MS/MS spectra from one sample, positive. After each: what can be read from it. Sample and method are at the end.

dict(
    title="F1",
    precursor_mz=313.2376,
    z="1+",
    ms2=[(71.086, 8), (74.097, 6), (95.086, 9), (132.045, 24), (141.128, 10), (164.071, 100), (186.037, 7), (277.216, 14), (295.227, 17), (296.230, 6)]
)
The ion is C18H33O4+. Much of the strong signal is not assigned to this ion. It comes off at 248 s.

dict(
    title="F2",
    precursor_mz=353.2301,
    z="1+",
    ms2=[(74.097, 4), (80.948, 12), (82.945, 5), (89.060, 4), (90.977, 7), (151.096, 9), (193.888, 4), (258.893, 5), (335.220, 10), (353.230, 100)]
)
Best ion formula, uncertain: C18H34NaO5+. Another ion of the same compound would help confirm this. It comes off at 245 s.

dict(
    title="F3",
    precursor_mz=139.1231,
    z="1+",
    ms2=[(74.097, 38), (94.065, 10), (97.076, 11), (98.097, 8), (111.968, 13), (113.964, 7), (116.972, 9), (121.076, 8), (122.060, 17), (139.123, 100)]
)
Best ion formula, uncertain: C8H15N2+. (p = 0.85). It comes off at 252 s.
Peaks:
- 74.097 C4H12N+ loss of C4H3N
- 94.065 C6H8N+ loss of C2H7N
- 97.076 C5H9N2+ loss of C3H6
- 98.097 C6H12N+ loss of C2H3N
- 139.123 precursor

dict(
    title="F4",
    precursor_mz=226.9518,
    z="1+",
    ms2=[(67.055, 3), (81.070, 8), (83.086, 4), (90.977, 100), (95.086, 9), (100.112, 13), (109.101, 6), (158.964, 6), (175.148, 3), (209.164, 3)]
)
Probably not a sample metabolite as such: salt cluster ion, C3H3O6Na4+. (p = 0.97). It comes off at 251 s.

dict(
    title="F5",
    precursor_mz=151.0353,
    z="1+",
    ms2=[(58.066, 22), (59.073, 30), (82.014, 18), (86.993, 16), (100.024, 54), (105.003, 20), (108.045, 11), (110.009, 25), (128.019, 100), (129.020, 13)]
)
Probably not a sample metabolite as such: magnesium adduct ion, MgC5H7N2O2+. This scan alone may not settle the call. (p = 0.77). It comes off at 240 s.

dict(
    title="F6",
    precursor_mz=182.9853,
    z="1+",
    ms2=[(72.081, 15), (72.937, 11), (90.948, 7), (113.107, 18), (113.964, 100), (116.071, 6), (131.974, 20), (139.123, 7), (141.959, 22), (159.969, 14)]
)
Likely inorganic or metal-containing ion. (p = 0.80). It comes off at 241 s.

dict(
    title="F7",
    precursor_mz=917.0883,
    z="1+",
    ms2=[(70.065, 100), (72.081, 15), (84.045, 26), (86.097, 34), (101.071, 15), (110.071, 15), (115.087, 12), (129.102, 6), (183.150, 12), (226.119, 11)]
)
By mass alone: 129.102 C6H13N2O+, 115.087 C5H11N2O+, 110.071 C5H8N3+, 101.071 C4H9N2O+, 86.097 C5H12N+, 84.045 C4H6NO+, 72.081 C4H10N+, 70.065 C4H8N+. Commonly read as 86.097 (leucine or isoleucine immonium), 84.045 (glutamate or glutamine fragment), 70.065 (proline immonium), though other structures fit. No confident formula. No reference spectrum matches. It comes off at 240 s.

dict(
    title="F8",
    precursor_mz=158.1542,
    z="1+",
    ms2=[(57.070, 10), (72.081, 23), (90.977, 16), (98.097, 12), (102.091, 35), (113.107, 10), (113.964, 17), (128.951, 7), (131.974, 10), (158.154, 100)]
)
Likely formula C9H19NO ([M+H]+, ion C9H20NO+). (p = 0.88). It comes off at 242 s.
Candidates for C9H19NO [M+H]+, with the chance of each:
- 11% N-(2-methylpropyl)pentanamide, CCCCC(=O)NCC(C)C
- 8% 3-methyl-N-(2-methylpropyl)butanamide, CC(C)CNC(=O)CC(C)C
- 4% N,N-dibutylformamide, CCCCN(C=O)CCCC
- 77% other
Peaks:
- 57.070 C4H9+
- 72.081 C4H10N+ loss of C5H10O
- 98.097 C6H12N+ loss of C3H8O
- 102.091 C5H12NO+ loss of C4H8
- 158.154 precursor

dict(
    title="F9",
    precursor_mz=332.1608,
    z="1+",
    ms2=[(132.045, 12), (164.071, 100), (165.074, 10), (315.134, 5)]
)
[M+NH4]+ of C17H18N2O4, probably COC(=O)Nc1ccc(Cc2ccc(NC(=O)OC)cc2)cc1. (p = 0.80). It comes off at 249 s.
Candidates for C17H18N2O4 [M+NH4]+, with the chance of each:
- 80% COC(=O)Nc1ccc(Cc2ccc(NC(=O)OC)cc2)cc1
- 20% other
Peaks:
- 132.045 C8H6NO+
- 164.071 C9H10NO2+ (piece *Cc1ccc(NC(=O)OC)cc1)
- 315.134 C17H19N2O4+ loss of NH3

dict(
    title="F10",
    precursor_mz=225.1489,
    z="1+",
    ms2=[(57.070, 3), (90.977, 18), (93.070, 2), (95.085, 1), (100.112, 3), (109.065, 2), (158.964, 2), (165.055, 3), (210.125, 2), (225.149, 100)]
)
Likely formula C13H20O3 ([M+H]+, ion C13H21O3+). It comes off at 242 s.

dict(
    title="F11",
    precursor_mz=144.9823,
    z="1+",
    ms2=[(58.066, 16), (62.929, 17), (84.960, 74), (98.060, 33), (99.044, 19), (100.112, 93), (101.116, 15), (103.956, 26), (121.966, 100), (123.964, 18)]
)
Likely inorganic or metal-containing ion. This scan alone may not settle the call. (p = 0.78). It comes off at 241 s.

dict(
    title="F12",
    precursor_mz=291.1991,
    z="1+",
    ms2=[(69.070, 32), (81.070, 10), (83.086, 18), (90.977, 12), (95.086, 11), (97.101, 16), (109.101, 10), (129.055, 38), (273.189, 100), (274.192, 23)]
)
Likely formula C15H30O3S ([M+H]+, ion C15H31O3S+). (p = 0.80). It comes off at 250 s.
Peaks:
- 69.070 C5H9+
- 81.070 C6H9+
- 83.086 C6H11+
- 95.086 C7H11+
- 97.101 C7H13+
- 109.101 C8H13+
- 129.055 C6H9O3+
- 273.189 C15H29O2S+ loss of H2O

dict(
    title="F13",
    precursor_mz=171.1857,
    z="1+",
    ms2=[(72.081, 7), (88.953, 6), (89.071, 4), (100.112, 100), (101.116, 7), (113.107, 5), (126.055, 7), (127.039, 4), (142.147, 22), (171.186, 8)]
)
Likely formula C10H22N2 ([M+H]+, ion C10H23N2+). (p = 0.88). It comes off at 240 s.
Peaks:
- 72.081 C4H10N+ loss of C6H13N
- 100.112 C6H14N+ loss of C4H9N
- 113.107 C6H13N2+ loss of C4H10
- 171.186 precursor

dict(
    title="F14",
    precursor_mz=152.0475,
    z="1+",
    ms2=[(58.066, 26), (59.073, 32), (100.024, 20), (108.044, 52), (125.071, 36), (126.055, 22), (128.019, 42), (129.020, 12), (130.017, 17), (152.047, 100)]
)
Best ion formula, uncertain: C6H11KNO+. Another ion of the same compound would help confirm this. Much of the strong signal is not assigned to this ion. It comes off at 250 s.

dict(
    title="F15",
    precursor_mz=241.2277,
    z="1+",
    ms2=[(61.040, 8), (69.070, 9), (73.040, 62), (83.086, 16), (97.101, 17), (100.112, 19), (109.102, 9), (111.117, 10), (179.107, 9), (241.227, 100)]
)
Likely formula C14H28N2O ([M+H]+, ion C14H29N2O+). (p = 0.83). It comes off at 241 s.
Peaks:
- 69.070 C5H9+
- 73.040 C2H5N2O+
- 83.086 C6H11+
- 97.101 C7H13+
- 100.112 C6H14N+
- 109.102 C8H13+
- 111.117 C8H15+
- 241.227 precursor

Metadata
Organism or sample type: Homo sapiens
MS platform: Q Exactive
Sample metadata: material: human milk
Keywords: Human milk, Breastmilk
